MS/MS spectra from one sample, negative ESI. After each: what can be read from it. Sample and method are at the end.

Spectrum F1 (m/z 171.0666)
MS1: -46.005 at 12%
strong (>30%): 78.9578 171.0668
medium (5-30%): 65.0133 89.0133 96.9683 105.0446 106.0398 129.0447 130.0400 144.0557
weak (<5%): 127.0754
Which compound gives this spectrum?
Ion formula probably C9H7N4-. The call may need more than this one scan. Elutes at 1085 s. Collision energy 35.

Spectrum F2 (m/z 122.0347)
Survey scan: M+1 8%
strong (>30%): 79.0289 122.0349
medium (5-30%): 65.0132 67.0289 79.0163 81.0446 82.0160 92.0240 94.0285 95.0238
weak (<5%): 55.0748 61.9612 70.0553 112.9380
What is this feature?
Neutral losses: HCN to 95.0238, CH2O to 92.0240, HNCO to 79.0289. Small ions: 95.0238 C4H3N2O-, 92.0240 C4H2N3-, 79.0289 C4H3N2-, 67.0289 C3H3N2-. Elutes at 1084 s. Collision energy 35.

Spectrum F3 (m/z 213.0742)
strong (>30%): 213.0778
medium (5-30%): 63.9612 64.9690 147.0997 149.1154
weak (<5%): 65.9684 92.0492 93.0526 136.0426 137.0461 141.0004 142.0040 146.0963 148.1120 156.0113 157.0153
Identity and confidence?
Small ions: 92.0492 C6H6N-. The spectrum may be mixed. Elutes at 1087 s. Collision energy 35.

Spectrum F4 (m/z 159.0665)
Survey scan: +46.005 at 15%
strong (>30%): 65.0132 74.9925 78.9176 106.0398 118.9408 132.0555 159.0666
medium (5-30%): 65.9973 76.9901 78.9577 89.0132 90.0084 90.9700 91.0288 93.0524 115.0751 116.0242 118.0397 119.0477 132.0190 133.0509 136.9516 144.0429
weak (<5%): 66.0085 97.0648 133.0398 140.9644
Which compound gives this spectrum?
Ion formula probably C8H7N4-. The call may need more than this one scan. Confidence 0.73. Elutes at 1088 s. Collision energy 35.
Fragment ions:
- 65.0132 C3HN2- (loss of C5H6N2)
- 90.0084 C4N3- (loss of C4H7N)
- 91.0288 C5H3N2- (loss of C3H4N2)
- 106.0398 C5H4N3- (loss of C3H3N)
- 118.0397 C6H4N3- (loss of C2H3N)
- 119.0477 C6H5N3-•
- 132.0555 C7H6N3- (loss of HCN)
- 133.0509 C6H5N4- (loss of C2H2)
- 159.0666 precursor

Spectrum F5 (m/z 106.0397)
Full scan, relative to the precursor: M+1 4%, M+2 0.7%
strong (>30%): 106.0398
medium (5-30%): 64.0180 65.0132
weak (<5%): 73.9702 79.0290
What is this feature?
Small ions: 79.0290 C4H3N2-, 64.0180 C4H2N-. Elutes at 1084 s. Collision energy 35.

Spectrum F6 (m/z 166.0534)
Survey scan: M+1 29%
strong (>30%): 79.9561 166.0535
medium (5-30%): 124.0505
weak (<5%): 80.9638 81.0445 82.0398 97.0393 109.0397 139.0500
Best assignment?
Unknown. Elutes at 1090 s. Collision energy 35.

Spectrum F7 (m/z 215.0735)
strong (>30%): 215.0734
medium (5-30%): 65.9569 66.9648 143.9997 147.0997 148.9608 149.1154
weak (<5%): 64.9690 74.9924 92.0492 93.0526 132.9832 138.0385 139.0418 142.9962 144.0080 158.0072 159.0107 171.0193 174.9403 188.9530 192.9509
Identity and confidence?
Not annotated. Elutes at 1090 s. Collision energy 35.

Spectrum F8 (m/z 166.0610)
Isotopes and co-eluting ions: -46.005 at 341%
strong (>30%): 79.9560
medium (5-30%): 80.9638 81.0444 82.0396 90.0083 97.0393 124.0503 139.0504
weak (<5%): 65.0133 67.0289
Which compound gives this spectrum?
Neutral losses: C2H2O to 124.0503. Small ions: 97.0393 C4H5N2O-, 82.0396 C3H4N3-, 81.0444 C4H5N2-. Elutes at 1085 s. Collision energy 35.

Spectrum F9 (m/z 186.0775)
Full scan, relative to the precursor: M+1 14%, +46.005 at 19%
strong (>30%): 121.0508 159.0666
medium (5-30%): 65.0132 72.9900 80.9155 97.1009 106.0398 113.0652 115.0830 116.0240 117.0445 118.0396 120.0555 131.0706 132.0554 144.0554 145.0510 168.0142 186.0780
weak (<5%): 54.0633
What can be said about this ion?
Likely formula C9H9N5 ([M-H]-, ion C9H8N5-). This scan alone may not settle the call. Confidence 0.88. Elutes at 1085 s. Collision energy 35.
Fragment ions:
- 65.0132 C3HN2-
- 106.0398 C5H4N3- (loss of C4H4N2)
- 117.0445 C7H5N2- (loss of C2H3N3)
- 118.0396 C6H4N3- (loss of C3H4N2)
- 120.0555 C6H6N3- (loss of C3H2N2)
- 121.0508 C5H5N4- (loss of C4H3N)
- 132.0554 C7H6N3- (loss of C2H2N2)
- 144.0554 C8H6N3- (loss of CH2N2)
- 145.0510 C7H5N4- (loss of C2H3N)
- 159.0666 C8H7N4- (loss of HCN)
- 186.0780 precursor

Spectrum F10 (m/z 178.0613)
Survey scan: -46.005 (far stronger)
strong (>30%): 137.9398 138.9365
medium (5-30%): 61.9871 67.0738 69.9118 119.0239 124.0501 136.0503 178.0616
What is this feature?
Neutral losses: C2H2O to 136.0503. Small ions: 124.0501 C5H6N3O-. Elutes at 1077 s. Collision energy 35.

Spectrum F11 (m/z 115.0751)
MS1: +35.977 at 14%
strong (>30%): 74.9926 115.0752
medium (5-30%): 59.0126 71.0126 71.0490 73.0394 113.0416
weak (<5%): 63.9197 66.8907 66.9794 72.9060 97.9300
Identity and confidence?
Neutral losses: C4H8 to 59.0126. Small ions: 73.0394 C2H5N2O-, 71.0126 C3H3O2-, 59.0126 C2H3O2-. Elutes at 1072 s. Collision energy 35.

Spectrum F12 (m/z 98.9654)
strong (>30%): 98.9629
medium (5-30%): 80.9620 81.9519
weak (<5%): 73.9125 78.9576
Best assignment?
Reads as inorganic or metal-containing ion. Confidence 0.80. The spectrum may be mixed. Elutes at 1089 s. Collision energy 35.

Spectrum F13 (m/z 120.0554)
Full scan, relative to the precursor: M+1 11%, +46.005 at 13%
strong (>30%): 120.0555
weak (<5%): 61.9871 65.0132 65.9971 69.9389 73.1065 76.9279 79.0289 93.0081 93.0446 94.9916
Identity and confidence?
Neutral losses: HCN to 93.0446. Small ions: 93.0446 C5H5N2-, 79.0289 C4H3N2-. Elutes at 1087 s. Collision energy 35.

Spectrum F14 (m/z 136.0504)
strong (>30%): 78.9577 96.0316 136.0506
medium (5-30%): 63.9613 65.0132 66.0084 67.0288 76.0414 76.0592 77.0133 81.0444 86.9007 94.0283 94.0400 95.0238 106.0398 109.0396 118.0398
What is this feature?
Neutral losses: H2O to 118.0398, HCN to 109.0396, CH2O to 106.0398, C2H2O to 94.0400. Small ions: 109.0396 C5H5N2O-, 95.0238 C4H3N2O-, 81.0444 C4H5N2-, 67.0288 C3H3N2-. Elutes at 1081 s. Collision energy 35.

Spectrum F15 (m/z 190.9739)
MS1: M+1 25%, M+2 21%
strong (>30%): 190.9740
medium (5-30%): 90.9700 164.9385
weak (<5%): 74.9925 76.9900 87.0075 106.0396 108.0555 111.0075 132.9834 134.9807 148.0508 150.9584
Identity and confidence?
Neutral losses: HPO3 to 111.0075. Small ions: 111.0075 C5H3O3-, 87.0075 C3H3O3-. Elutes at 1089 s. Collision energy 35.

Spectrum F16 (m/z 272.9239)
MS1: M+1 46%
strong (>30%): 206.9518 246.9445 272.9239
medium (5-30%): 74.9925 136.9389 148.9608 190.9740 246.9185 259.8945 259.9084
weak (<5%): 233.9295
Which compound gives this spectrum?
Reads as inorganic or metal-containing ion. Confidence 0.80. Elutes at 1074 s. Collision energy 35.

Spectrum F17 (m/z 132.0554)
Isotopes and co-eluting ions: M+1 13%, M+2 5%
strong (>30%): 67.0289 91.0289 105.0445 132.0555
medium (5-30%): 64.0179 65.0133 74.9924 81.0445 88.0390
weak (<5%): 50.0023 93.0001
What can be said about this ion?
Neutral losses: HCN to 105.0445. Small ions: 105.0445 C6H5N2-, 91.0289 C5H3N2-, 64.0179 C4H2N-. Elutes at 1085 s. Collision energy 35.

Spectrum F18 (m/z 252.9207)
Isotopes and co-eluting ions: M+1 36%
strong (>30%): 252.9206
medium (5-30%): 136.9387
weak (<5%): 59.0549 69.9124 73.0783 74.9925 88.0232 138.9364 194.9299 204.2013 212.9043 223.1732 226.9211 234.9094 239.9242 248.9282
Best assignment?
Reads as inorganic or metal-containing ion. Confidence 0.80. Elutes at 1079 s. Collision energy 35.

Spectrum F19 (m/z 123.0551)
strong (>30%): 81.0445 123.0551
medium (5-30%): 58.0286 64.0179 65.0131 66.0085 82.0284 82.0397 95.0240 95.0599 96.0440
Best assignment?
Neutral losses: HCN to 96.0440, C2H2O to 81.0445. Small ions: 95.0599 C5H7N2-, 95.0240 C4H3N2O-, 82.0397 C3H4N3-, 82.0284 C4H4NO-, 81.0445 C4H5N2-, 64.0179 C4H2N-. Elutes at 1082 s. Collision energy 35.

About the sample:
Instrument: Q Exactive
Preparation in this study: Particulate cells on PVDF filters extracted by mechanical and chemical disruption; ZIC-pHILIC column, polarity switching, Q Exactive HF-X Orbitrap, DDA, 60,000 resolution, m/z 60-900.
Treatment: 13C7,15N-labelled homarine
Method: HILIC negative mode DDA
Dose: 90 nM
Setting: Puget Sound seawater, 8 m depth, summer
Material: marine particulate matter on filter
Time: 96 hours
Latitude and longitude as deposited: 48.15 N, 123.01 W
Project: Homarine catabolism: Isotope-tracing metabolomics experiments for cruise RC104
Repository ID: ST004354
